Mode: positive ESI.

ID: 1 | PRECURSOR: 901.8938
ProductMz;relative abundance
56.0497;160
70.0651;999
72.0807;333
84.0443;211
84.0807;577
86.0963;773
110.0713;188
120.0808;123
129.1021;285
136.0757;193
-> By mass alone: 136.0757 C8H10NO+, 129.1021 C6H13N2O+, 120.0808 C8H10N+, 110.0713 C5H8N3+, 86.0963 C5H12N+, 84.0807 C5H10N+, 84.0443 C4H6NO+, 72.0807 C4H10N+, 70.0651 C4H8N+, 56.0497 C3H6N+. Formula: undetermined. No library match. Retention time: 336 s.

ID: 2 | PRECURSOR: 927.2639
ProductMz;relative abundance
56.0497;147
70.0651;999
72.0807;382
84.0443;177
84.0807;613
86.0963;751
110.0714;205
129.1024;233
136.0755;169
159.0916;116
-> By mass alone: 159.0916 C10H11N2+, 136.0755 C8H10NO+, 129.1024 C6H13N2O+, 110.0714 C5H8N3+, 86.0963 C5H12N+, 84.0807 C5H10N+, 84.0443 C4H6NO+, 72.0807 C4H10N+, 70.0651 C4H8N+, 56.0497 C3H6N+. Formula: undetermined. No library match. Retention time: 337 s.

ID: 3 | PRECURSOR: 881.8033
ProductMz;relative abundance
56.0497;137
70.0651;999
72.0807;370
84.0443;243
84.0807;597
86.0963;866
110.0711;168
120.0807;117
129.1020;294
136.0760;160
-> By mass alone: 136.0760 C8H10NO+, 129.1020 C6H13N2O+, 120.0807 C8H10N+, 110.0711 C5H8N3+, 86.0963 C5H12N+, 84.0807 C5H10N+, 84.0443 C4H6NO+, 72.0807 C4H10N+, 70.0651 C4H8N+, 56.0497 C3H6N+. Formula: undetermined. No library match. Retention time: 338 s.

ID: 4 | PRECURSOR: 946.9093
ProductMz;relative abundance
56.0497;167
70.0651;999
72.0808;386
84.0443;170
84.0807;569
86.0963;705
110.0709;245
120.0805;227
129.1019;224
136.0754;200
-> By mass alone: 136.0754 C8H10NO+, 129.1019 C6H13N2O+, 120.0805 C8H10N+, 110.0709 C5H8N3+, 86.0963 C5H12N+, 84.0807 C5H10N+, 84.0443 C4H6NO+, 72.0808 C4H10N+, 70.0651 C4H8N+, 56.0497 C3H6N+. Formula: undetermined. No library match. Retention time: 338 s.

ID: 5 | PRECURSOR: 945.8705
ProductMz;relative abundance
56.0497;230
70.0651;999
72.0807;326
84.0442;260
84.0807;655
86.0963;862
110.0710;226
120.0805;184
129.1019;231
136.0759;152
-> By mass alone: 136.0759 C8H10NO+, 129.1019 C6H13N2O+, 120.0805 C8H10N+, 110.0710 C5H8N3+, 86.0963 C5H12N+, 84.0807 C5H10N+, 84.0442 C4H6NO+, 72.0807 C4H10N+, 70.0651 C4H8N+, 56.0497 C3H6N+. Formula: undetermined. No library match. Retention time: 339 s.

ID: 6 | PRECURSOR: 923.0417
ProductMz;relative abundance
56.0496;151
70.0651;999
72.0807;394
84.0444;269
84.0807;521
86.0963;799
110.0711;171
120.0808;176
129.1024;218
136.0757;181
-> By mass alone: 136.0757 C8H10NO+, 129.1024 C6H13N2O+, 120.0808 C8H10N+, 110.0711 C5H8N3+, 86.0963 C5H12N+, 84.0807 C5H10N+, 84.0444 C4H6NO+, 72.0807 C4H10N+, 70.0651 C4H8N+, 56.0496 C3H6N+. Formula: undetermined. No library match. Retention time: 339 s.

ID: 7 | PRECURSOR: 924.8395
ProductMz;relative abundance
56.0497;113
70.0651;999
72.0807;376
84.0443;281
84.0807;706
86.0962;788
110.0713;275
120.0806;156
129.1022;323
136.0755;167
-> By mass alone: 136.0755 C8H10NO+, 129.1022 C6H13N2O+, 120.0806 C8H10N+, 110.0713 C5H8N3+, 86.0962 C5H12N+, 84.0807 C5H10N+, 84.0443 C4H6NO+, 72.0807 C4H10N+, 70.0651 C4H8N+, 56.0497 C3H6N+. Formula: undetermined. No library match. Retention time: 339 s.

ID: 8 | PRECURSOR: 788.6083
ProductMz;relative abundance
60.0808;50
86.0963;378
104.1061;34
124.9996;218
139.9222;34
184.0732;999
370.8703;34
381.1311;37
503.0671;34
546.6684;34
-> Tentative composition C44H85NO8P+. What was isolated is the M+2 isotope of that ion. Estimated probability 0.58. Retention time: 340 s.

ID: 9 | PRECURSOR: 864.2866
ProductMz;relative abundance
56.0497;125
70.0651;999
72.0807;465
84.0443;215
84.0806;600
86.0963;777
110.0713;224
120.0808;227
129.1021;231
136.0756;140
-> By mass alone: 136.0756 C8H10NO+, 129.1021 C6H13N2O+, 120.0808 C8H10N+, 110.0713 C5H8N3+, 86.0963 C5H12N+, 84.0806 C5H10N+, 84.0443 C4H6NO+, 72.0807 C4H10N+, 70.0651 C4H8N+, 56.0497 C3H6N+. Formula: undetermined. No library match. Retention time: 342 s.

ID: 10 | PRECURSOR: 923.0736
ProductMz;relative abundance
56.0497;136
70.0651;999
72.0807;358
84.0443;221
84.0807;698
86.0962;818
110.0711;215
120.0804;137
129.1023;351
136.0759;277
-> By mass alone: 136.0759 C8H10NO+, 129.1023 C6H13N2O+, 120.0804 C8H10N+, 110.0711 C5H8N3+, 86.0962 C5H12N+, 84.0807 C5H10N+, 84.0443 C4H6NO+, 72.0807 C4H10N+, 70.0651 C4H8N+, 56.0497 C3H6N+. Formula: undetermined. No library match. Retention time: 342 s.

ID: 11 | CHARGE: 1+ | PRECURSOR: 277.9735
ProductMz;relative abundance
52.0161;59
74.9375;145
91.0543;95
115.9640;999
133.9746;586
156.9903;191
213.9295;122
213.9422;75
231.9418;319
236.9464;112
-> Reads as inorganic or metal-containing ion. Estimated probability 0.80. Retention time: 350 s.

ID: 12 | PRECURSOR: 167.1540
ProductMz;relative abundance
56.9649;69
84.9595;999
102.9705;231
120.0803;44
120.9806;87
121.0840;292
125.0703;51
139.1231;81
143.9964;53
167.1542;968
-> Tentative composition C10H19N2+. This spectrum alone may not be enough to confirm it. Much of the strong signal is not assigned to this ion. Retention time: 353 s.

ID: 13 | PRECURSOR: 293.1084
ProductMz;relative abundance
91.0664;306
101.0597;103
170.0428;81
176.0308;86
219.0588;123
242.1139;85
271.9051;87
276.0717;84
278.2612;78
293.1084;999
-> Formula: undetermined. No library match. Retention time: 361 s.

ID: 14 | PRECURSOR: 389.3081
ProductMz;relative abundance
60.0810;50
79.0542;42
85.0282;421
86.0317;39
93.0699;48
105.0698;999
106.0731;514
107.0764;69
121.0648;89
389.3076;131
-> By mass alone: 121.0648 C8H9O+, 105.0698 C8H9+, 85.0282 C4H5O2+, 60.0810 C3H10N+. Formula: undetermined. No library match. Retention time: 375 s.

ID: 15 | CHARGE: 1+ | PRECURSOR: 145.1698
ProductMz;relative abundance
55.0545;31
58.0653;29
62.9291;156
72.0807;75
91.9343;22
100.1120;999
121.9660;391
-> Tentative composition C8H21N2+. Estimated probability 0.71. Retention time: 395 s.
Chance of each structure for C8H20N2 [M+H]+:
1-N,1-N,3-N,3-N-tetramethylbutane-1,3-diamine, CC(CCN(C)C)N(C)C, p=0.10
N',N'-dimethylhexane-1,6-diamine, CN(C)CCCCCCN, p=0.07
N,N'-diethylbutane-1,4-diamine, CCNCCCCNCC, p=0.04
none of these, p=0.79
Peak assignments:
m/z 72.0807 C4H10N+
m/z 100.1120 C6H14N+

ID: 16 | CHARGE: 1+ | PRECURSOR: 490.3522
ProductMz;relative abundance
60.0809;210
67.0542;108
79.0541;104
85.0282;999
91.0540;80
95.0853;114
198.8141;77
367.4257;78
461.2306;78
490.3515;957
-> Tentative composition C29H48NO5+. Estimated probability 0.83. Retention time: 405 s.
Peak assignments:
m/z 60.0809 C3H10N+
m/z 67.0542 C5H7+
m/z 79.0541 C6H7+
m/z 85.0282 C4H5O2+
m/z 91.0540 C7H7+
m/z 95.0853 C7H11+
m/z 490.3515 C29H48NO5+ precursor

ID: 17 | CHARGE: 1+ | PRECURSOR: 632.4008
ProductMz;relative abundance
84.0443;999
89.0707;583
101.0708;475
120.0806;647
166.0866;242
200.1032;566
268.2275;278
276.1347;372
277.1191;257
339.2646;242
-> Likely CCCCCCCCCCCCCC(=O)NCC(=O)NC(C)C(=O)NC(CCC(N)=O)C(=O)NC(Cc1ccccc1)C(=O)O or a close isomer (C33H53N5O7, [M+H]+). Estimated probability 0.72. Retention time: 443 s.
Chance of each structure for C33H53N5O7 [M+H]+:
CCCCCCCCCCCCCC(=O)NCC(=O)NC(C)C(=O)NC(CCC(N)=O)C(=O)NC(Cc1ccccc1)C(=O)O, p=0.72
none of these, p=0.28
Peak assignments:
m/z 84.0443 C4H6NO+
m/z 89.0707 C3H9N2O+
m/z 101.0708 C4H9N2O+
m/z 120.0806 C8H10N+
m/z 166.0866 C9H12NO2+
m/z 200.1032 C8H14N3O3+
m/z 268.2275 C16H30NO2+
m/z 276.1347 C14H18N3O3+
m/z 277.1191 C14H17N2O4+
m/z 339.2646 C19H35N2O3+

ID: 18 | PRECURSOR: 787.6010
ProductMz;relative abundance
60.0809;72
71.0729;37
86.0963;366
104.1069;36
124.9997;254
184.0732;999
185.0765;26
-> Tentative composition C44H85NO8P+. What was isolated is the M+1 isotope of that ion. Estimated probability 0.81. Retention time: 496 s.

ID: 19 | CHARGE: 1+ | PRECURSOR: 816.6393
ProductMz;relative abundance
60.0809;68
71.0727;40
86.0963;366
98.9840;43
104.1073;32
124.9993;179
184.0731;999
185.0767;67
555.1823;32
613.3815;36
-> By mass alone: 86.0963 C5H12N+, 60.0809 C3H10N+. Formula: undetermined. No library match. Retention time: 537 s.

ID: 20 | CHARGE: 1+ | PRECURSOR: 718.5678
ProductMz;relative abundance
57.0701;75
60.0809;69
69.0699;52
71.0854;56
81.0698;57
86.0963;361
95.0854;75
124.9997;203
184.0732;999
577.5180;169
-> By mass alone: 95.0854 C7H11+, 86.0963 C5H12N+, 81.0698 C6H9+, 71.0854 C5H11+, 69.0699 C5H9+, 60.0809 C3H10N+, 57.0701 C4H9+. Formula: undetermined. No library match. Retention time: 540 s.

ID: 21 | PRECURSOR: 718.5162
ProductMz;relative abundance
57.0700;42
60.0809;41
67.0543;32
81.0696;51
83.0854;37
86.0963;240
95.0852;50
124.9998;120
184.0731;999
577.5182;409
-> Ranked ion formulas (unconfirmed): C42H73NO6P+ (score 0.55, explains 96%). If C42H73NO6P+: main product ions: 184.0731 C5H15NO4P+, 124.9998 C2H6O4P+, 95.0852 C7H11+, 86.0963 C5H12N+, 81.0696 C6H9+, 60.0809 C3H10N+, 57.0700 C4H9+. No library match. Retention time: 540 s.

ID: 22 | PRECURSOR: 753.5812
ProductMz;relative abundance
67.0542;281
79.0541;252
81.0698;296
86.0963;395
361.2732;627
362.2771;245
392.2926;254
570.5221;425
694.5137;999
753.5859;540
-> By mass alone: 86.0963 C5H12N+, 81.0698 C6H9+, 79.0541 C6H7+, 67.0542 C5H7+. Formula: undetermined. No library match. Retention time: 544 s.

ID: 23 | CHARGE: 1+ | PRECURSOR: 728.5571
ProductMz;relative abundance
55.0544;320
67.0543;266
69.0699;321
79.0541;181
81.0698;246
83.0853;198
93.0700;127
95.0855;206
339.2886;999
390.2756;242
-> C41H79NO7P+; most likely C41H78NO7P as [M+H]+. No structure assigned. Class: Glycerophospholipids. Estimated probability 0.82. Retention time: 561 s.
Peak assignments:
m/z 55.0544 C4H7+
m/z 67.0543 C5H7+
m/z 69.0699 C5H9+
m/z 79.0541 C6H7+
m/z 81.0698 C6H9+
m/z 83.0853 C6H11+
m/z 93.0700 C7H9+
m/z 95.0855 C7H11+
m/z 339.2886 C21H39O3+
m/z 390.2756 C20H41NO4P+

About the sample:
Organism: Mus musculus
Mass spectrometer: Q Exactive
Material: kidney
Genotype: wild type
Extract: 70% methanol
Dataset: BAAT knockout mouse metabolome
